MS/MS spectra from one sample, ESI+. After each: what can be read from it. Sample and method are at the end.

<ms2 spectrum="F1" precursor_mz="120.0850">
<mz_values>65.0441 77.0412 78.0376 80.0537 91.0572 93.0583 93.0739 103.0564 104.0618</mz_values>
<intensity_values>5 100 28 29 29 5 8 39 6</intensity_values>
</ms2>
Composition C5H14NS+; not identified further. This scan alone may not settle the call. Retention 0.9 min.

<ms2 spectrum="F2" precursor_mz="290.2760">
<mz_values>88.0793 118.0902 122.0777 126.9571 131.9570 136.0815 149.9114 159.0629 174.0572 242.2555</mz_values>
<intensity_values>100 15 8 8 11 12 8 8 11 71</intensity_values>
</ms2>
No confident match or formula. Retention 0.9 min.

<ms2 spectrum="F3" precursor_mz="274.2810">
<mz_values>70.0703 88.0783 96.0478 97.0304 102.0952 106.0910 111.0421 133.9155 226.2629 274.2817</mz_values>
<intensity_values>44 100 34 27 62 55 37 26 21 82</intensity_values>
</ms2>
Unassigned. Retention 1.0 min.

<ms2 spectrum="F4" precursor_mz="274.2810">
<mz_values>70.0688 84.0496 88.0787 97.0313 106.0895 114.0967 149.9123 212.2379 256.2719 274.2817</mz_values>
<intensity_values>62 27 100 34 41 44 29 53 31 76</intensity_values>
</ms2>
No confident match or formula. Retention 1.0 min.

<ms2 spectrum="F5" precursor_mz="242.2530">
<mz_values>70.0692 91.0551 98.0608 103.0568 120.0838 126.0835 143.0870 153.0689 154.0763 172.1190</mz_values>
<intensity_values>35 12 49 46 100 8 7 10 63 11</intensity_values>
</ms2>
Unassigned. Retention 1.1 min.

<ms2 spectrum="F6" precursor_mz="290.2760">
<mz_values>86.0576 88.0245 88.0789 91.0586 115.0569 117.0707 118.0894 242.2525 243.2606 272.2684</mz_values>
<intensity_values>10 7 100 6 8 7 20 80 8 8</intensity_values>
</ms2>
No confident match or formula. Retention 1.2 min.

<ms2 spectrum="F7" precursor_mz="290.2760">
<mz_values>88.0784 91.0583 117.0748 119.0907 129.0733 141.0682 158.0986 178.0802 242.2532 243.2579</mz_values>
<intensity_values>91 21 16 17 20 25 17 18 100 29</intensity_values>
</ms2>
Unassigned. Retention 1.2 min.

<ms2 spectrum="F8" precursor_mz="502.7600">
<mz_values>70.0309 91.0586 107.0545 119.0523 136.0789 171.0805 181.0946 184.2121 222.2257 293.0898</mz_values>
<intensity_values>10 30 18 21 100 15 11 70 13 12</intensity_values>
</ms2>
No confident match or formula. Retention 1.3 min.

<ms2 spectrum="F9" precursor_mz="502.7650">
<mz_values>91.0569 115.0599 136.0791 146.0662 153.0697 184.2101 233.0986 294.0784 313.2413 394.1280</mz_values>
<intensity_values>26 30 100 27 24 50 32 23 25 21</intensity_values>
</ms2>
Not annotated. Retention 1.3 min.

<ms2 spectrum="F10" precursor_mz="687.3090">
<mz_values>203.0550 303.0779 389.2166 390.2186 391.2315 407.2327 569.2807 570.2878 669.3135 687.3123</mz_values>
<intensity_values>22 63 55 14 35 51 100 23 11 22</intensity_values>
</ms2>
Tentatively CC1CCCC=CC=CC(O)CC(O)CC=CC=CC(OC2OC(COC(=O)CCC(=O)O)C(O)C(O)C2O)CC=CC=CC(=O)O1 or a related isomer (C34H48O13, [M+Na]+). Confidence 0.52. Retention 1.3 min.
Possible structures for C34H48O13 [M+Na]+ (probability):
0.25 CC1CCCC=CC=CC(O)CC(O)CC=CC=CC(OC2OC(COC(=O)CCC(=O)O)C(O)C(O)C2O)CC=CC=CC(=O)O1
0.04 Macrolactin W, CC1CCCC=CC=CC(O)CC(O)CC=CC=CC(OC(=O)CCC(=O)OC2OC(CO)C(O)C(O)C2O)CC=CC=CC(=O)O1
0.71 other
Fragment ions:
570.2878 C32H42O9+•
569.2807 C32H41O9+
391.2315 C17H36NaO8+
389.2166 C17H34NaO8+
203.0550 C6H12NaO6+

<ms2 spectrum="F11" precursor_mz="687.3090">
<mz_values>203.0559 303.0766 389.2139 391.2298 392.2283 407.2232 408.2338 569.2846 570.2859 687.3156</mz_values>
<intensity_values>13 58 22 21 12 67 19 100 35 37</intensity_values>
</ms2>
Composition C34H48NaO13+; not identified further. Confidence 0.95. Retention 1.4 min.
Fragment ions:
408.2338 C26H32O4+•
391.2298 C26H31O3+
389.2139 C26H29O3+
203.0559 C8H11O6+

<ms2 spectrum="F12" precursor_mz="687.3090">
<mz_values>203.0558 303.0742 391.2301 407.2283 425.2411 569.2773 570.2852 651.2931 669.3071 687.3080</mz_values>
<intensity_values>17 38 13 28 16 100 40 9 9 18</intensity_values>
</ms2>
Tentatively CC1CCCC=CC=CC(O)CC(O)CC=CC=CC(OC2OC(COC(=O)CCC(=O)O)C(O)C(O)C2O)CC=CC=CC(=O)O1 or a related isomer (C34H48O13, [M+Na]+). Confidence 0.52. Retention 1.4 min.
Possible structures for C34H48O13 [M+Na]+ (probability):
0.25 CC1CCCC=CC=CC(O)CC(O)CC=CC=CC(OC2OC(COC(=O)CCC(=O)O)C(O)C(O)C2O)CC=CC=CC(=O)O1
0.04 Macrolactin W, CC1CCCC=CC=CC(O)CC(O)CC=CC=CC(OC(=O)CCC(=O)OC2OC(CO)C(O)C(O)C2O)CC=CC=CC(=O)O1
0.71 other
Fragment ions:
687.3080 precursor
425.2411 C19H37O10+
407.2283 C17H36NaO9+
391.2301 C26H31O3+
303.0742 C12H15O9+
203.0558 C8H11O6+

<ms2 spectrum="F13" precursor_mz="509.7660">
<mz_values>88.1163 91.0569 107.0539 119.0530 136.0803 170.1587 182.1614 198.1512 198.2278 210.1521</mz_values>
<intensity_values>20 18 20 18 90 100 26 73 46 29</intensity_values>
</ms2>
Not annotated. Retention 1.5 min.

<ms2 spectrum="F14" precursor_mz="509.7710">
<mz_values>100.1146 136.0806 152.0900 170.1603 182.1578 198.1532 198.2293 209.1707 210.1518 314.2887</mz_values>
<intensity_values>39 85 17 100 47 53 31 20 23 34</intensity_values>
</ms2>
No annotation. Retention 1.6 min.

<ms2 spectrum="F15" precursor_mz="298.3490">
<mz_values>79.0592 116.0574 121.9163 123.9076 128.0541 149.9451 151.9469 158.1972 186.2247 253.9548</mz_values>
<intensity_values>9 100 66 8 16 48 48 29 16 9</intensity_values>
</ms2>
Tentative composition C20H44N+. Some main peaks are unassigned, so the spectrum may be mixed. Retention 1.6 min.

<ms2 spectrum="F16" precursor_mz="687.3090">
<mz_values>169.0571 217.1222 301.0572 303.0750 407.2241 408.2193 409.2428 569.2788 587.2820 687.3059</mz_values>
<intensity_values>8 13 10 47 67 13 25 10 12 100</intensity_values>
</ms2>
Ranked ion formulas (unconfirmed): C37H43N4O9+ (96% of fragment height). Retention 1.6 min.

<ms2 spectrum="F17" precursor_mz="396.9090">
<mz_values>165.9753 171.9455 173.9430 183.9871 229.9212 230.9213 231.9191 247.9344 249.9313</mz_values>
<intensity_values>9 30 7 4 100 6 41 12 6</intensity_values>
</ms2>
Likely inorganic or metal-containing ion. Confidence 0.80. Retention 1.7 min.

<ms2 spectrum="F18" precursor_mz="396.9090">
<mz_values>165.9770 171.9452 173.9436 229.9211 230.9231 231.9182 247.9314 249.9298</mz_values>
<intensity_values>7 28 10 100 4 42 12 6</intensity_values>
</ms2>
Likely inorganic or metal-containing ion. Confidence 0.80. Retention 1.7 min.

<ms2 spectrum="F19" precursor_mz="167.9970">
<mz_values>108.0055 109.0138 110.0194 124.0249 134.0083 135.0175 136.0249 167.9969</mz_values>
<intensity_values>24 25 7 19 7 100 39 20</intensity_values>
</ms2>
Ranked ion formulas (unconfirmed): C3H6NO5S+ (64% of fragment height). Under C3H6NO5S+: main product ions: 136.0249 C3H6NO5+, 134.0083 C3H4NO5+, 124.0249 C2H6NO5+, 109.0138 C2H5O5+. Retention 1.8 min.

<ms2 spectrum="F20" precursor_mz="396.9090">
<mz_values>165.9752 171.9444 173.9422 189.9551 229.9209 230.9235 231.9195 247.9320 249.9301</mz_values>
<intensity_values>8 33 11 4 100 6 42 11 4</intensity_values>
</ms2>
Likely inorganic or metal-containing ion. Confidence 0.80. Retention 1.8 min.

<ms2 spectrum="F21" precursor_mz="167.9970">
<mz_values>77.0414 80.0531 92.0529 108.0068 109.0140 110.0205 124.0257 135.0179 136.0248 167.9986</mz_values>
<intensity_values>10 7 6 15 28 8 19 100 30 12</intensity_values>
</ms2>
Ranked ion formulas (unconfirmed): C3H6NO5S+ (53% of fragment height). Retention 1.8 min.

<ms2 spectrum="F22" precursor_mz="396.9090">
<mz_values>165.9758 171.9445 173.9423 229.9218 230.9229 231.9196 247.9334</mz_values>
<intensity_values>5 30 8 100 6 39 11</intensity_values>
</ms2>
Likely inorganic or metal-containing ion. Confidence 0.80. Retention 1.8 min.

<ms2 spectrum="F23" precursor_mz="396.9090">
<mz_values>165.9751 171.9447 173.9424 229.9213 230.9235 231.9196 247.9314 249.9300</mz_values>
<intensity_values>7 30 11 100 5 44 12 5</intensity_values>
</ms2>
Likely inorganic or metal-containing ion. Confidence 0.80. Retention 1.8 min.

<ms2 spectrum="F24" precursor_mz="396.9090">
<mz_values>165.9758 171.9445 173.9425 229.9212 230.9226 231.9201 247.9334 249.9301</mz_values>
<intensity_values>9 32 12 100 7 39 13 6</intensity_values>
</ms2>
Likely inorganic or metal-containing ion. Confidence 0.80. Retention 1.8 min.

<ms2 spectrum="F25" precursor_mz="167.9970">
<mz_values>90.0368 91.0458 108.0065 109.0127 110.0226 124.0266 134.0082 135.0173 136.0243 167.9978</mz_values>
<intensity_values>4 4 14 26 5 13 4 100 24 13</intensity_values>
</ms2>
Ranked ion formulas (unconfirmed): C3H6NO5S+ (42% of fragment height). Retention 1.8 min.

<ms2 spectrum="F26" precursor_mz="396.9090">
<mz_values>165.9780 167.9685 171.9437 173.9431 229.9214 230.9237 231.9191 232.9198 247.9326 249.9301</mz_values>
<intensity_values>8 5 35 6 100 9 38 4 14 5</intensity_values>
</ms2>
Likely inorganic or metal-containing ion. Confidence 0.80. Retention 1.8 min.

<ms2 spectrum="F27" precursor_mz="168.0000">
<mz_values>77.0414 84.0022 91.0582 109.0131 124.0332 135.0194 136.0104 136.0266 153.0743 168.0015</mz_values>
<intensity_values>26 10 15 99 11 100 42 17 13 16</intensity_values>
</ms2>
Unassigned. Retention 1.8 min.

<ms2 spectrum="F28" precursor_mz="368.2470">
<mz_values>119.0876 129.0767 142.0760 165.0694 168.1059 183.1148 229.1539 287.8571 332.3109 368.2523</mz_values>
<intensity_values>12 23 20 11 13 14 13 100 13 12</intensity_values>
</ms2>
Tentative composition C20H34NO5+. This scan alone may not settle the call. Some main peaks are unassigned, so the spectrum may be mixed. Retention 1.9 min.

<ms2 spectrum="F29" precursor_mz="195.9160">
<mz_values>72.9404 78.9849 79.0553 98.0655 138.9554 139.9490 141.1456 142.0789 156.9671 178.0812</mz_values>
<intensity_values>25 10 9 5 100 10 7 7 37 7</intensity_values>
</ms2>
Likely inorganic or metal-containing ion. Confidence 0.65. Retention 1.9 min.

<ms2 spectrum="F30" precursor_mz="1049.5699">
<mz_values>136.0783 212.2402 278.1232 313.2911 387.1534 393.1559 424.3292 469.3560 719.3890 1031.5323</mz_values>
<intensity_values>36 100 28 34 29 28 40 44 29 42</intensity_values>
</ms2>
No confident match or formula. Retention 2.0 min.

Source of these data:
Species: Bacillus velezensis and Rhizoctonia solani
Instrument: Xevo G2 Q-Tof
Preparation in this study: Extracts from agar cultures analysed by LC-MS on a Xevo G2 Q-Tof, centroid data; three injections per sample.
Treatment: co-culture with R. solani
Setting: co-culture zone, B. velezensis side
Project: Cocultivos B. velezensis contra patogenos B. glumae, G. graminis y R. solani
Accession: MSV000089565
